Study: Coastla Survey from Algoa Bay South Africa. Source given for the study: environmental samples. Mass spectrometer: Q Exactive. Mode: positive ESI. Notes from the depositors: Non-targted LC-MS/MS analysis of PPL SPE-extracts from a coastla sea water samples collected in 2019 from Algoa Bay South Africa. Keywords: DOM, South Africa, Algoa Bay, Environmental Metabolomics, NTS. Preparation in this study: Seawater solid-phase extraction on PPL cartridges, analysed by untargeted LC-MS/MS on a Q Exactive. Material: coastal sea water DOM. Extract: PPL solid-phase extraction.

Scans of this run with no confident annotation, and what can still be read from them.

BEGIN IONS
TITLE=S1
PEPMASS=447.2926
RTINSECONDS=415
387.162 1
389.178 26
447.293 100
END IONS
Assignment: The ion is C21H44NaO8+. This ion alone may not settle the call.

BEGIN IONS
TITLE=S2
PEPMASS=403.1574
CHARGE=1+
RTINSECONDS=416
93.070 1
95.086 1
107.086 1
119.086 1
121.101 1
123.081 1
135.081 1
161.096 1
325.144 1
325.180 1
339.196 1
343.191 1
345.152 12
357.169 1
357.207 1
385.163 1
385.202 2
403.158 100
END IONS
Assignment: Ion formula probably C16H28NaO10+. This ion alone may not settle the call.
Annotated peaks: 403.158 C16H28NaO10+ (precursor) | 345.152 C14H26NaO8+ (loss of C2H2O2) | 161.096 C11H13O+ | 123.081 C8H11O+ | 119.086 C9H11+ | 107.086 C8H11+ | 95.086 C7H11+ | 93.070 C7H9+

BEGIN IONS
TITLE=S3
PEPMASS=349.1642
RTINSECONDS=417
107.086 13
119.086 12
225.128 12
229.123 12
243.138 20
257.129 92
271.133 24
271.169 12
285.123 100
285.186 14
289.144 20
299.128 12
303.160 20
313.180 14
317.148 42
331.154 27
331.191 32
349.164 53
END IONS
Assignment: Ion C19H25O6+, likely [M+H]+ of C19H24O6; structure open.
Annotated peaks: 349.164 C19H25O6+ (precursor) | 331.154 C19H23O5+ (loss of H2O) | 303.160 C18H23O4+ (loss of CH2O2) | 299.128 C18H19O4+ (loss of CH6O2) | 289.144 C17H21O4+ (loss of C2H4O2) | 271.169 C18H23O2+ (loss of CH2O4) | 271.133 C17H19O3+ (loss of C2H6O3) | 243.138 C16H19O2+ (loss of C3H6O4) | 229.123 C15H17O2+ (loss of C4H8O4) | 225.128 C16H17O+ (loss of C3H8O5) | 119.086 C9H11+ | 107.086 C8H11+

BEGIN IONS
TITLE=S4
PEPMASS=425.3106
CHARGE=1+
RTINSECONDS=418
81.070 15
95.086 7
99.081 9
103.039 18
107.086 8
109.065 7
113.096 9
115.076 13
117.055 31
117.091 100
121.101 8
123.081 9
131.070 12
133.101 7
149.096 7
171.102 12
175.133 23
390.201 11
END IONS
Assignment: Likely PPG (7), CC(O)COC(C)COC(C)COC(C)COC(C)COC(C)COC(C)CO or a close isomer (C21H44O8, [M+H]+).
Chance of each structure for C21H44O8 [M+H]+: PPG (7), CC(O)COC(C)COC(C)COC(C)COC(C)COC(C)COC(C)CO (0.28) | CC(O)COCC(C)OCC(C)OCC(C)OCC(C)OCC(C)OCC(C)O (0.05) | OCCCOCCCOCCCOCCCOCCCOCCCOCCCO (0.04) | other (0.63)
Annotated peaks: 175.133 C9H19O3+ | 171.102 C9H15O3+ | 149.096 C10H13O+ | 131.070 C6H11O3+ | 123.081 C8H11O+ | 117.091 C6H13O2+ | 117.055 C5H9O3+ | 115.076 C6H11O2+ | 113.096 C7H13O+ | 109.065 C7H9O+ | 107.086 C8H11+ | 103.039 C4H7O3+ | 99.081 C6H11O+ | 95.086 C7H11+ | 81.070 C6H9+

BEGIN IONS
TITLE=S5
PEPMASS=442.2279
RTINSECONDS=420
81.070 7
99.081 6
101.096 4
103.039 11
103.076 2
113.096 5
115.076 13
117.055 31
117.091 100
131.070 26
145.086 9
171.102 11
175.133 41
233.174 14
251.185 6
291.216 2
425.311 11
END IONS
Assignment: Ranked ion formulas (unconfirmed): C18H36NO11+ (91% of fragment height). If right, neutral C18H32O11, [M+NH4]+. Under C18H36NO11+: fragment formulas: 251.185 C12H27O5+, 233.174 C12H25O4+, 175.133 C9H19O3+, 171.102 C9H15O3+, 131.070 C6H11O3+, 117.091 C6H13O2+, 117.055 C5H9O3+, 115.076 C6H11O2+, 113.096 C7H13O+, 103.039 C4H7O3+, 99.081 C6H11O+, 81.070 C6H9+.

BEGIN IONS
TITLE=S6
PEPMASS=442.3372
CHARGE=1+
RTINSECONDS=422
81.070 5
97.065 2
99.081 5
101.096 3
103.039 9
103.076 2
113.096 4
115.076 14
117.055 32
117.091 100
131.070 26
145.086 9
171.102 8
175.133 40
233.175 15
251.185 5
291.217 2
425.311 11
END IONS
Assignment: [M+NH4]+ of C21H44O8, probably PPG (7), CC(O)COC(C)COC(C)COC(C)COC(C)COC(C)COC(C)CO. Class: Organooxygen compounds.
Chance of each structure for C21H44O8 [M+NH4]+: PPG (7), CC(O)COC(C)COC(C)COC(C)COC(C)COC(C)COC(C)CO (0.72) | CC(O)COCC(C)OCC(C)OCC(C)OCC(C)OCC(C)OCC(C)O (0.04) | other (0.24)
Annotated peaks: 425.311 C21H45O8+ (loss of NH3) | 251.185 C12H27O5+ (loss of C9H21NO3) | 233.175 C12H25O4+ | 175.133 C9H19O3+ | 171.102 C9H15O3+ | 131.070 C6H11O3+ | 117.091 C6H13O2+ | 117.055 C5H9O3+ | 115.076 C6H11O2+ | 103.039 C4H7O3+ | 99.081 C6H11O+ | 81.070 C6H9+

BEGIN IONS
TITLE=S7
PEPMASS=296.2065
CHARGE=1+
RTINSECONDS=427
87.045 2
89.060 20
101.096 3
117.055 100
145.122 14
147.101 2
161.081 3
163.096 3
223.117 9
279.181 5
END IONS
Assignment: Tentatively methyl 2-[2-[2-(2-butoxyethoxy)ethoxy]ethoxy]acetate, CCCCOCCOCCOCCOCC(=O)OC (C13H26O6, [M+NH4]+).
Chance of each structure for C13H26O6 [M+NH4]+: methyl 2-[2-[2-(2-butoxyethoxy)ethoxy]ethoxy]acetate, CCCCOCCOCCOCCOCC(=O)OC (0.66) | other (0.34)
Annotated peaks: 279.181 C13H27O6+ (loss of NH3) | 223.117 C9H19O6+ (loss of C4H11N) | 145.122 C8H17O2+ (loss of C5H13NO4) | 117.055 C5H9O3+ (loss of C8H21NO3) | 89.060 C4H9O2+

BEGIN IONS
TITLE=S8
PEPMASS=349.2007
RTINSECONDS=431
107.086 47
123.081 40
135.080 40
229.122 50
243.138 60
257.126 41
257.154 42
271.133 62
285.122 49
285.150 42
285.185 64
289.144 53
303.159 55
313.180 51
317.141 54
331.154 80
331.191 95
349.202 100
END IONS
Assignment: Ion C20H29O5+, likely [M+H]+ of C20H28O5; structure open.
Annotated peaks: 349.202 C20H29O5+ (precursor) | 331.191 C20H27O4+ (loss of H2O) | 313.180 C20H25O3+ (loss of 2 H2O) | 303.159 C18H23O4+ (loss of C2H6O) | 289.144 C17H21O4+ (loss of C3H8O) | 285.185 C19H25O2+ (loss of CH2O2 + H2O) | 285.150 C18H21O3+ (loss of C2H8O2) | 271.133 C17H19O3+ (loss of C3H10O2) | 257.154 C17H21O2+ (loss of C3H8O3) | 243.138 C16H19O2+ (loss of C4H10O3) | 229.122 C15H17O2+ (loss of C5H12O3) | 123.081 C8H11O+ | 107.086 C8H11+

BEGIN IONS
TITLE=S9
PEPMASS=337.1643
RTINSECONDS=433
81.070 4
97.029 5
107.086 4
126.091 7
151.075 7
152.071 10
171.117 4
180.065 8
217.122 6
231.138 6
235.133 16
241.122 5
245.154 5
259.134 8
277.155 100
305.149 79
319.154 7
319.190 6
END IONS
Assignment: Ion C18H25O6+, likely [M+H]+ of C18H24O6; structure open. Some main peaks are unassigned, so the spectrum may be mixed.

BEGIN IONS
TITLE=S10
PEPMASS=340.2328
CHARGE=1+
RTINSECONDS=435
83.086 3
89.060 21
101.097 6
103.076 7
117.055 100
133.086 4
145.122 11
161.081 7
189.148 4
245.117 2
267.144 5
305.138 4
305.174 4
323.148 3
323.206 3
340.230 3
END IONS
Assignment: [M+NH4]+ of C15H30O7, probably CCCCOCCOCCOCCOCCOCC(=O)OC.
Chance of each structure for C15H30O7 [M+NH4]+: CCCCOCCOCCOCCOCCOCC(=O)OC (0.72) | other (0.28)
Annotated peaks: 340.230 C15H34NO7+ (precursor) | 267.144 C11H23O7+ (loss of C4H11N) | 161.081 C7H13O4+ (loss of C8H21NO3) | 145.122 C8H17O2+ (loss of C7H17NO5) | 117.055 C5H9O3+ | 103.076 C5H11O2+ | 101.097 C6H13O+ | 89.060 C4H9O2+

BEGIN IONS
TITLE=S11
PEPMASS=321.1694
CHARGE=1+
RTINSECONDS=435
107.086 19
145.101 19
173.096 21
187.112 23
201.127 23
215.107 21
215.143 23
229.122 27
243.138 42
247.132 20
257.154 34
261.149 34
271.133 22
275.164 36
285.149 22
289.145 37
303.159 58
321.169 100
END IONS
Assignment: Ion C18H25O5+, likely [M+H]+ of C18H24O5; structure open.
Annotated peaks: 321.169 C18H25O5+ (precursor) | 303.159 C18H23O4+ (loss of H2O) | 285.149 C18H21O3+ (loss of 2 H2O) | 275.164 C17H23O3+ (loss of CH2O2) | 271.133 C17H19O3+ (loss of CH6O2) | 261.149 C16H21O3+ (loss of C2H4O2) | 257.154 C17H21O2+ (loss of CH2O2 + H2O) | 247.132 C15H19O3+ (loss of C3H6O2) | 243.138 C16H19O2+ (loss of C2H6O3) | 229.122 C15H17O2+ (loss of C3H8O3) | 215.143 C15H19O+ (loss of C3H6O4) | 215.107 C14H15O2+ (loss of C4H10O3) | 201.127 C14H17O+ (loss of C4H8O4) | 187.112 C13H15O+ (loss of C5H10O4) | 173.096 C12H13O+ (loss of C6H12O4) | 107.086 C8H11+

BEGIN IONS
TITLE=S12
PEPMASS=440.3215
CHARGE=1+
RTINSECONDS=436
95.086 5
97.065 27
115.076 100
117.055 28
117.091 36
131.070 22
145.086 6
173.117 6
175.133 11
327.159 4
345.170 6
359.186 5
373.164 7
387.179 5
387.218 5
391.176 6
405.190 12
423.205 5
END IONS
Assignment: Ion C21H46NO8+, likely [M+NH4]+ of C21H42O8; structure open.
Annotated peaks: 175.133 C9H19O3+ | 173.117 C9H17O3+ | 131.070 C6H11O3+ | 117.091 C6H13O2+ | 117.055 C5H9O3+ | 115.076 C6H11O2+ | 97.065 C6H9O+ | 95.086 C7H11+

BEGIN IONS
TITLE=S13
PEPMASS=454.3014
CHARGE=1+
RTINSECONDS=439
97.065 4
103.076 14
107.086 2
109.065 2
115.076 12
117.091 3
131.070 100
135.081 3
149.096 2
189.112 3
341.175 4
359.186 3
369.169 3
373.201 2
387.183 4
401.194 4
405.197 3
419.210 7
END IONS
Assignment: Ranked ion formulas (unconfirmed): C21H44NO9+ (61% of fragment height). If right, neutral C21H40O9, [M+NH4]+. Under C21H44NO9+: peaks explained: 131.070 C6H11O3+, 115.076 C6H11O2+, 103.076 C5H11O2+, 97.065 C6H9O+.

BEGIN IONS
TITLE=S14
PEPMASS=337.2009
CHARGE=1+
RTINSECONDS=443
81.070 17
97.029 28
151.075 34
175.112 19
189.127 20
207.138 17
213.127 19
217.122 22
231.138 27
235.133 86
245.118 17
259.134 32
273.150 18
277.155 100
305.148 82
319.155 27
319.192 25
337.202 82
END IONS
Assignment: The ion is C19H29O5+. A better scan would help confirm this.
Annotated peaks: 337.202 C19H29O5+ (precursor) | 235.133 C14H19O3+ (loss of C5H10O2) | 231.138 C15H19O2+ (loss of C4H10O3) | 217.122 C14H17O2+ (loss of C5H12O3) | 207.138 C13H19O2+ (loss of C6H10O3) | 189.127 C13H17O+ (loss of C6H12O4) | 175.112 C12H15O+ (loss of C7H14O4) | 151.075 C9H11O2+ (loss of C10H18O3) | 97.029 C5H5O2+ | 81.070 C6H9+

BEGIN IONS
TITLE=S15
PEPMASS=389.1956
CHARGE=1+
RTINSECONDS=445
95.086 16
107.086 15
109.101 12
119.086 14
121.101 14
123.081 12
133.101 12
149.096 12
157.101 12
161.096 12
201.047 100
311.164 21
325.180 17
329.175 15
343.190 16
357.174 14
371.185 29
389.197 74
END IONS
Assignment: Ion C22H29O6+, likely [M+H]+ of C22H28O6; structure open.
Chance of each structure for C22H28O6 [M+H]+: Quassin, COC1=CC(C)C2CC3OC(=O)CC4C(C)=C(OC)C(=O)C(C2(C)C1=O)C34C (0.06) | CC12CCC(=O)C=C1CCC1C2C(=O)CC2(C)C1CCC21OC(=O)C(O)C1O (0.04) | COC1=CC(C)C2CC3OC(=O)C=C4C(C)C5OCOC5C(C43C)C2(C)C1=O (0.03) | other (0.87)
Annotated peaks: 389.197 C22H29O6+ (precursor) | 371.185 C22H27O5+ (loss of H2O) | 343.190 C21H27O4+ (loss of CH2O2) | 329.175 C20H25O4+ (loss of C2H4O2) | 325.180 C21H25O3+ (loss of CH2O2 + H2O) | 311.164 C20H23O3+ (loss of C2H6O3) | 161.096 C11H13O+ | 157.101 C12H13+ | 149.096 C10H13O+ | 123.081 C8H11O+ | 119.086 C9H11+ | 109.101 C8H13+ | 107.086 C8H11+ | 95.086 C7H11+

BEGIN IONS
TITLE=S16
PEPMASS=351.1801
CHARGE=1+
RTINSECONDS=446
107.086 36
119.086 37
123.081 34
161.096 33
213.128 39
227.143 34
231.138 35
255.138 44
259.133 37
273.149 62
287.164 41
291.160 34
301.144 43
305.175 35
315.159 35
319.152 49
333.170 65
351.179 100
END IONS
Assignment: Ion C19H27O6+, likely [M+H]+ of C19H26O6; structure open.
Annotated peaks: 351.179 C19H27O6+ (precursor) | 333.170 C19H25O5+ (loss of H2O) | 315.159 C19H23O4+ (loss of 2 H2O) | 305.175 C18H25O4+ (loss of CH2O2) | 301.144 C18H21O4+ (loss of CH6O2) | 287.164 C18H23O3+ (loss of CH2O2 + H2O) | 273.149 C17H21O3+ (loss of C2H6O3) | 259.133 C16H19O3+ (loss of C3H8O3) | 255.138 C17H19O2+ (loss of C2H8O4) | 231.138 C15H19O2+ (loss of C4H8O4) | 227.143 C16H19O+ (loss of C3H8O5) | 213.128 C15H17O+ (loss of C4H10O5) | 161.096 C11H13O+ (loss of C8H14O5) | 123.081 C8H11O+ | 119.086 C9H11+ | 107.086 C8H11+

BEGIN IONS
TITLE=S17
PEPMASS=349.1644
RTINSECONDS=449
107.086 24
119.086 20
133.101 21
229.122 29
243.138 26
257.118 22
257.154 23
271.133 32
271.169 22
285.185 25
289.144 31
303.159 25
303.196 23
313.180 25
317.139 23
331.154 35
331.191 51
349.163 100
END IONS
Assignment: The ion is C19H25O6+.
Annotated peaks: 349.163 C19H25O6+ (precursor) | 331.154 C19H23O5+ (loss of H2O) | 317.139 C18H21O5+ (loss of CH4O) | 303.159 C18H23O4+ (loss of CH2O2) | 289.144 C17H21O4+ (loss of C2H4O2) | 271.169 C18H23O2+ (loss of CH2O4) | 271.133 C17H19O3+ (loss of C2H6O3) | 257.154 C17H21O2+ (loss of C2H4O4) | 257.118 C16H17O3+ (loss of C3H8O3) | 243.138 C16H19O2+ (loss of C3H6O4) | 229.122 C15H17O2+ (loss of C4H8O4) | 119.086 C9H11+ | 107.086 C8H11+

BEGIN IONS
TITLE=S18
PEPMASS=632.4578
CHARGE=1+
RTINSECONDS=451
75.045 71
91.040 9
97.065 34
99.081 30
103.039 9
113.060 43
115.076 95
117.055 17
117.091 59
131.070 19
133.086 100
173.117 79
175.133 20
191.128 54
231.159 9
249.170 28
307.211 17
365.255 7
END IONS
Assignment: [M+NH4]+ of C30H62O12; a weak lead is CC(O)COC(C)COC(C)COC(COCC(C)OCC(C)OC(C)CO)COCC(C)OCC(C)OC(C)CO or something close to it.
Annotated peaks: 307.211 C15H31O6+ | 249.170 C12H25O5+ | 231.159 C12H23O4+ | 191.128 C9H19O4+ | 175.133 C9H19O3+ | 173.117 C9H17O3+ | 131.070 C6H11O3+ | 117.091 C6H13O2+ | 117.055 C5H9O3+ | 115.076 C6H11O2+ | 113.060 C6H9O2+ | 103.039 C4H7O3+ | 99.081 C6H11O+ | 97.065 C6H9O+ | 91.040 C3H7O3+ | 75.045 C3H7O2+

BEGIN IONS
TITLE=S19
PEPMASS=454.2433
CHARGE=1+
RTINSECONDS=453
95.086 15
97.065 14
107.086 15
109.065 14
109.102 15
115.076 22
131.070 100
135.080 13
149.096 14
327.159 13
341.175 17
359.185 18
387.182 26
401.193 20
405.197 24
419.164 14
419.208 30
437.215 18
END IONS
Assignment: Ion formula probably C23H36NO8+.
Annotated peaks: 359.185 C21H27O5+ (loss of C2H9NO3) | 341.175 C21H25O4+ (loss of C2H11NO4) | 327.159 C20H23O4+ (loss of C3H13NO4) | 149.096 C10H13O+ | 131.070 C6H11O3+ | 115.076 C6H11O2+ | 109.102 C8H13+ | 109.065 C7H9O+ | 107.086 C8H11+ | 97.065 C6H9O+ | 95.086 C7H11+

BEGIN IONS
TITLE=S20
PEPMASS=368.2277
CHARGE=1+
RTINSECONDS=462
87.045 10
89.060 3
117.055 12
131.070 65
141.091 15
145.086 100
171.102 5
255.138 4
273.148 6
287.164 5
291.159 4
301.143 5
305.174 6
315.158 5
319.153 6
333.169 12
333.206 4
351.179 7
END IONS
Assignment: Ion formula probably C16H34NO8+. A better scan would help confirm this.
Annotated peaks: 171.102 C9H15O3+ (loss of C7H19NO5) | 141.091 C8H13O2+ | 131.070 C6H11O3+ | 117.055 C5H9O3+ | 87.045 C4H7O2+

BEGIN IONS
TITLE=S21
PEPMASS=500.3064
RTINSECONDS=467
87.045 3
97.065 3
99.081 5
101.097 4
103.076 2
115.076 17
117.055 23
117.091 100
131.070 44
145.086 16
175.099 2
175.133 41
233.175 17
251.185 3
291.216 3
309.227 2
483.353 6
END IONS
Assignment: Ion formula probably C22H46NO11+.
Annotated peaks: 233.175 C12H25O4+ | 175.133 C9H19O3+ | 131.070 C6H11O3+ | 117.091 C6H13O2+ | 117.055 C5H9O3+ | 115.076 C6H11O2+ | 101.097 C6H13O+ | 99.081 C6H11O+

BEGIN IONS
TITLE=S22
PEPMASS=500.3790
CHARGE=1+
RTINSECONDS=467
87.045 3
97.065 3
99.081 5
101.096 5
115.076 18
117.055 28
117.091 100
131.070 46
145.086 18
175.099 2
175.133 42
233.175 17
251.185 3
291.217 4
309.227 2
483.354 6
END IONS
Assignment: Likely PPG (8), CC(O)COC(C)COC(C)COC(C)COC(C)COC(C)COC(C)COC(C)CO or a close isomer (C24H50O9, [M+NH4]+).
Chance of each structure for C24H50O9 [M+NH4]+: PPG (8), CC(O)COC(C)COC(C)COC(C)COC(C)COC(C)COC(C)COC(C)CO (0.22) | OCCCOCCCOCCCOCCCOCCCOCCCOCCCOCCCO (0.10) | other (0.68)
Annotated peaks: 483.354 C24H51O9+ (loss of NH3) | 233.175 C12H25O4+ | 175.133 C9H19O3+ | 131.070 C6H11O3+ | 117.091 C6H13O2+ | 117.055 C5H9O3+ | 115.076 C6H11O2+ | 101.096 C6H13O+ | 99.081 C6H11O+

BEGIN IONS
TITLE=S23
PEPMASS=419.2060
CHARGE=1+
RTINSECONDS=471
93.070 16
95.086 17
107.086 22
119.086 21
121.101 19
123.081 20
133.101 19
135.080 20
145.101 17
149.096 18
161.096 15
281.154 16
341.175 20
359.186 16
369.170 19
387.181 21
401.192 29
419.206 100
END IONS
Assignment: Ion C23H31O7+, likely [M+H]+ of C23H30O7; structure open.
Annotated peaks: 419.206 C23H31O7+ (precursor) | 387.181 C22H27O6+ (loss of CH4O) | 369.170 C22H25O5+ (loss of CH6O2) | 359.186 C21H27O5+ (loss of C2H4O2) | 341.175 C21H25O4+ (loss of C2H6O3) | 281.154 C19H21O2+ (loss of C4H10O5) | 161.096 C11H13O+ | 149.096 C10H13O+ | 123.081 C8H11O+ | 119.086 C9H11+ | 107.086 C8H11+ | 95.086 C7H11+ | 93.070 C7H9+

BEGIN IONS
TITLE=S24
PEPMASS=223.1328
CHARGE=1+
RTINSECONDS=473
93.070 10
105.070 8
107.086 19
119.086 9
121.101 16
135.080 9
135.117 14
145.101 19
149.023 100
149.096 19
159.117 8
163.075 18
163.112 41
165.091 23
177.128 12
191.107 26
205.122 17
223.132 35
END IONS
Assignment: Ion C13H19O3+, likely [M+H]+ of C13H18O3; structure open.
Annotated peaks: 223.132 C13H19O3+ (precursor) | 205.122 C13H17O2+ (loss of H2O) | 191.107 C12H15O2+ (loss of CH4O) | 177.128 C12H17O+ (loss of CH2O2) | 165.091 C10H13O2+ (loss of C3H6O) | 163.112 C11H15O+ (loss of C2H4O2) | 163.075 C10H11O2+ (loss of C3H8O) | 159.117 C12H15+ (loss of CH2O2 + H2O) | 149.096 C10H13O+ (loss of C3H6O2) | 135.117 C10H15+ (loss of C3H4O3) | 119.086 C9H11+ (loss of C4H8O3) | 107.086 C8H11+ (loss of C5H8O3) | 105.070 C8H9+ (loss of C5H10O3) | 93.070 C7H9+ (loss of C6H10O3)

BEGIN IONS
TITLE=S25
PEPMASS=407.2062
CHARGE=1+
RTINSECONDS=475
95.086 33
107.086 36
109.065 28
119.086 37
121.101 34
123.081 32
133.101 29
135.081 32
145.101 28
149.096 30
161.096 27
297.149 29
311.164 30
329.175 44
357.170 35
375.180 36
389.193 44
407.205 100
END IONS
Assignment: Ion C22H31O7+, likely [M+H]+ of C22H30O7; structure open.
Annotated peaks: 407.205 C22H31O7+ (precursor) | 375.180 C21H27O6+ (loss of CH4O) | 357.170 C21H25O5+ (loss of CH6O2) | 329.175 C20H25O4+ (loss of C2H6O3) | 311.164 C20H23O3+ (loss of C2H8O4) | 297.149 C19H21O3+ (loss of C3H10O4) | 161.096 C11H13O+ | 149.096 C10H13O+ | 123.081 C8H11O+ | 119.086 C9H11+ | 109.065 C7H9O+ | 107.086 C8H11+ | 95.086 C7H11+
